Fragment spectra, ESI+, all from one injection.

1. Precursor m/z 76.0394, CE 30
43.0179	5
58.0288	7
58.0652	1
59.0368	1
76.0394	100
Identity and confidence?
Tentatively Acetohydroxamic acid, CC(=O)NO (C2H5NO2, [M+H]+). tR 28 s.
Peaks: 76.0394 precursor; 58.0288 C2H4NO+ loss of H2O
Structure candidates for C2H5NO2 [M+H]+, most likely first: 0.54 Acetohydroxamic acid, CC(=O)NO; 0.06 Glycine, NCC(=O)O; 0.40 something else

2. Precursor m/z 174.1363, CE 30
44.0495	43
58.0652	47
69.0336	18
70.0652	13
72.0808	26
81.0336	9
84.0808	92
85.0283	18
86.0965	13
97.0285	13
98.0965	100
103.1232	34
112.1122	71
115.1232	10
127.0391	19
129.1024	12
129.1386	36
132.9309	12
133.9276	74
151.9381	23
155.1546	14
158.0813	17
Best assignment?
By mass alone: 129.1386 C7H17N2+, 129.1024 C6H13N2O+, 115.1232 C6H15N2+, 112.1122 C7H14N+, 103.1232 C5H15N2+, 98.0965 C6H12N+. Formula: undetermined. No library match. tR 28 s.

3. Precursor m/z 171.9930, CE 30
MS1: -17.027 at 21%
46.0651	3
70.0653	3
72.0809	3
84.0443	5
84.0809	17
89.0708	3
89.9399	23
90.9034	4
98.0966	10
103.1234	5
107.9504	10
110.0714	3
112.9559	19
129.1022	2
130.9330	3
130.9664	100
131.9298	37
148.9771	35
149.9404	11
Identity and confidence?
Reads as inorganic or metal-containing ion. tR 29 s.

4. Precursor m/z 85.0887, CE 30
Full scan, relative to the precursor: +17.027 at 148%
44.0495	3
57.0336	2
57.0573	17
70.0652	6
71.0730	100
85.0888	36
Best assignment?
Neutral losses: C2H4 to 57.0573. By mass alone: 70.0652 C4H8N+. Formula: undetermined. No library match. tR 29 s.

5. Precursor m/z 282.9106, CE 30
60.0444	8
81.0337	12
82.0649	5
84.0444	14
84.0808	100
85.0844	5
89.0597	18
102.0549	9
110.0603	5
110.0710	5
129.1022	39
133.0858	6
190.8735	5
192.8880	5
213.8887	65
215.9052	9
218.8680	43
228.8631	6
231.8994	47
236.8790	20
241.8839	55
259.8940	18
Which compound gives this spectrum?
Reads as inorganic or metal-containing ion. A better scan would help confirm this. The spectrum may be mixed. tR 29 s.

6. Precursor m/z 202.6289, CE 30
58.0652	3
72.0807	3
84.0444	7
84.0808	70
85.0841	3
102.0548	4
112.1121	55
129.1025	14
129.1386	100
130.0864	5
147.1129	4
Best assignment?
Formula: undetermined. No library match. The spectrum may be mixed. tR 29 s.

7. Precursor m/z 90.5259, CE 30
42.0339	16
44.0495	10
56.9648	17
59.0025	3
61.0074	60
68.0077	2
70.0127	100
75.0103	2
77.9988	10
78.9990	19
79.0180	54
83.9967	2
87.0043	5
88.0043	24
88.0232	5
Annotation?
Formula: undetermined. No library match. The spectrum may be mixed. tR 29 s.

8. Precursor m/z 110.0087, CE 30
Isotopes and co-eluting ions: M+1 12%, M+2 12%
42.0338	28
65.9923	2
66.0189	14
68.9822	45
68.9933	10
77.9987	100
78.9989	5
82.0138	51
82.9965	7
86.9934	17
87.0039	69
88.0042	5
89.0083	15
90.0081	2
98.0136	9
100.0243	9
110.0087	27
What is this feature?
Likely magnesium adduct ion: MgC3H4NO2+. tR 30 s.

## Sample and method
Organism or sample type: Lacticaseibacillus casei
MS platform: Thermo Orbitrap Exploris 120
Time: 2 hours
Material: bacterial cells
Medium: MRS
Method: positive ion mode, reversed phase
Genotype: evolved strain
Treatment: hydrogen peroxide oxidative stress
Dose: 1.5 mM
Study: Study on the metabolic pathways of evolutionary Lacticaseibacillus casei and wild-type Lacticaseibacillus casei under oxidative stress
